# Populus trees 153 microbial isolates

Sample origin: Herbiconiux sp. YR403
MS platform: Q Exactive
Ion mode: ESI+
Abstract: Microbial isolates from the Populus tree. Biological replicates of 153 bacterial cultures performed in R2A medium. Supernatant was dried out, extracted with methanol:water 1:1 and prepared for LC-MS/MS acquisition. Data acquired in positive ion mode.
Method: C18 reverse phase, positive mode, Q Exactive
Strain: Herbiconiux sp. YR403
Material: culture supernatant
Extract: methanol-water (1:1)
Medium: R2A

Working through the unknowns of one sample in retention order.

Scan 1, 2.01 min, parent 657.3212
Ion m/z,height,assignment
184.0718,26,C7H10N3O3+
202.0823,100,C7H12N3O4+
270.1451,54,C12H20N3O4+
298.1400,24,C13H20N3O5+
367.1616,22,C16H23N4O6+
384.1883,22,
394.1725,33,
412.1832,80,
480.2455,42,
525.2673,61,
Best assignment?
Ion formula probably C30H46N6NaO9+. Confidence 0.54.

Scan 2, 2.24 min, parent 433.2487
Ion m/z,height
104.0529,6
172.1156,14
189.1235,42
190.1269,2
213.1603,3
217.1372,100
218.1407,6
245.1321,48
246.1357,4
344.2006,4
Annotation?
Ranked ion formulas (unconfirmed): C19H37N4O5S+ (score 0.20, explains 94%). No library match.

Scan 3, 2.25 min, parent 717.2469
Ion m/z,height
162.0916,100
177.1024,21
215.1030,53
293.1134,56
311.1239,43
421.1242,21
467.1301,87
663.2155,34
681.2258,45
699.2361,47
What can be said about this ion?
Precursor loses H2O to 699.2361, 2 H2O to 681.2258, 3 H2O to 663.2155. Ranked ion formulas (unconfirmed): C29H41N4O17+ (score 0.27, explains 97%). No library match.

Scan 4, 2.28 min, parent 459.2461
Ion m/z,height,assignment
126.0914,42,C7H12NO+
128.1071,6,C7H14NO+
189.1235,98,C8H17N2O3+
190.1269,5,
208.0289,7,
258.1451,46,C11H20N3O4+
286.1400,14,C12H20N3O5+ loss of C8H15NO3
304.1506,100,C12H22N3O6+ loss of C8H13NO2
305.1542,10,
327.0870,6,
What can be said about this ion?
Ion formula probably C20H35N4O8+. Confidence 0.51.

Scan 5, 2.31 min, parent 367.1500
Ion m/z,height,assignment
126.0550,13,C6H8NO2+
126.0914,17,C7H12NO+
138.0551,13,C7H8NO2+
164.0708,12,C9H10NO2+
168.0658,10,C8H10NO3+ loss of C9H13NO4
170.0813,100,C8H12NO3+ loss of C9H11NO4
182.0814,97,C9H12NO3+ loss of C8H11NO4
194.0813,34,C10H12NO3+ loss of C7H11NO4
251.1394,37,C13H19N2O3+ loss of C4H4O4
295.1292,70,C14H19N2O5+ loss of C3H4O2
What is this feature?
C17H23N2O7+; most likely C17H22N2O7 as [M+H]+. No structure assigned. Confidence 0.85.

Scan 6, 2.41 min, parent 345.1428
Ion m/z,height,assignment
116.0706,2,C5H10NO2+
192.9947,2,
199.1077,1,C9H15N2O3+ loss of C7H7NaO2
199.1807,2,
247.1078,3,C13H15N2O3+ loss of C3H7NaO2
277.0327,1,
299.1604,1,
301.1163,13,C14H18N2NaO4+ loss of C2H4O
302.1204,1,
345.1425,100,precursor
Which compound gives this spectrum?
Ion formula probably C16H22N2NaO5+. Confidence 0.85.
Ranked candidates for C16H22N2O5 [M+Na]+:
Etifenin, CCc1cccc(CC)c1NC(=O)CN(CC(=O)O)CC(=O)O 0.23
something else 0.77

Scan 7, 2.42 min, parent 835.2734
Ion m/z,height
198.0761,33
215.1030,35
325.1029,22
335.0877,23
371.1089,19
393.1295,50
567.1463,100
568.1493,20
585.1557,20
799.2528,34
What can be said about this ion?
Precursor loses 2 H2O to 799.2528. No formula scored well. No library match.

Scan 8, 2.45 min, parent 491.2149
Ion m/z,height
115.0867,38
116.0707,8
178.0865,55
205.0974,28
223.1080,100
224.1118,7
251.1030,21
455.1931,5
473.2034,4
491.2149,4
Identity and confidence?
By mass alone: 116.0707 C5H10NO2+, 115.0867 C5H11N2O+. Ranked ion formulas (unconfirmed): C23H31N4O8+ (score 0.15, explains 100%). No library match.

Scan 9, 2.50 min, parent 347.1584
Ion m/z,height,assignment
136.0619,1,
169.0861,2,C9H13O3+ loss of C7H11N2NaO2
187.1443,6,C9H19N2O2+ loss of C7H5NaO3
275.1369,24,C13H20N2NaO3+ loss of C3H4O2
276.1403,2,
287.1372,2,C14H20N2NaO3+ loss of C2H4O2
301.1183,1,
317.1471,2,C15H22N2NaO4+ loss of CH2O
329.1478,8,C16H22N2NaO4+ loss of H2O
347.1582,100,precursor
Which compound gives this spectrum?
Ion formula probably C16H24N2NaO5+. Confidence 0.57.

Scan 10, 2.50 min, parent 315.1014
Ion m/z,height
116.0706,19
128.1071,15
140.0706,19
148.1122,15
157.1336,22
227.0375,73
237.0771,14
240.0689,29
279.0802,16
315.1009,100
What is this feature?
Precursor loses 2 H2O to 279.0802, C2H5NO2 to 240.0689. Ranked ion formulas (unconfirmed): C13H19N2O5S+ (score 0.76, explains 88%). The first would be C13H18N2O5S as [M+H]+. If C13H19N2O5S+: peaks explained: 279.0802 C13H15N2O3S+, 240.0689 C11H14NO3S+, 227.0375 C10H11O4S+, 148.1122 C10H14N+, 140.0706 C7H10NO2+, 128.1071 C7H14NO+, 116.0706 C5H10NO2+. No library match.

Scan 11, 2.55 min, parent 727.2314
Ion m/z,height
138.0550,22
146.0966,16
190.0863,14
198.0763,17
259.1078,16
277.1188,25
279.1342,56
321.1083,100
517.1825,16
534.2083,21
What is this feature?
By mass alone: 146.0966 C10H12N+, 138.0550 C7H8NO2+. Ranked ion formulas (unconfirmed): C30H39N4O17+ (score 0.16, explains 100%). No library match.

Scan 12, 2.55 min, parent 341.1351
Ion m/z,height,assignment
100.0758,29,C5H10NO+
116.0707,32,C5H10NO2+
126.0551,74,C6H8NO2+
138.0551,100,C7H8NO2+
152.0708,43,C8H10NO2+ loss of C7H11NO5
153.1388,20,C9H17N2+ loss of C6H4O7
190.0863,18,C11H12NO2+ loss of C4H9NO5
198.0762,63,C9H12NO4+ loss of C6H9NO3
209.1287,18,C11H17N2O2+ loss of C4H4O5
323.1240,31,C15H19N2O6+ loss of H2O
Annotation?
Ion formula probably C15H21N2O7+. Confidence 0.76.

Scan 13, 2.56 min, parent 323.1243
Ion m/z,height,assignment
126.0550,39,C6H8NO2+ loss of C9H11NO4
126.0914,78,C7H12NO+ loss of C8H7NO5
138.0550,37,C7H8NO2+ loss of C8H11NO4
142.0865,31,C7H12NO2+ loss of C8H7NO4
152.0707,36,C8H10NO2+ loss of C7H9NO4
182.0813,100,C9H12NO3+ loss of C6H7NO3
190.0860,22,C11H12NO2+ loss of C4H7NO4
198.0762,29,C9H12NO4+ loss of C6H7NO2
251.1393,94,C13H19N2O3+ loss of C2O3
305.1498,23,
What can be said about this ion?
Ion formula probably C15H19N2O6+. Confidence 0.81.

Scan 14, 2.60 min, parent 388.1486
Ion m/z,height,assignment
116.0708,2,
209.1284,2,
230.0788,3,C11H13NNaO3+ loss of C6H10N2O3
231.1107,68,C11H16N2NaO2+ loss of C6H7NO4
232.1142,6,
243.1344,2,
259.1057,1,
345.1431,1,
370.1382,3,
388.1483,100,precursor
Annotation?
Ion formula probably C17H23N3NaO6+. Another ion of the same compound would help confirm this. Confidence 0.78.

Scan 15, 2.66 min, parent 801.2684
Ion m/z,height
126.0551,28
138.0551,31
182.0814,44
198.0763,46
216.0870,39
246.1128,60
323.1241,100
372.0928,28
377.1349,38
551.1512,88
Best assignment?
By mass alone: 138.0551 C7H8NO2+, 126.0551 C6H8NO2+. No formula scored well. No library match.
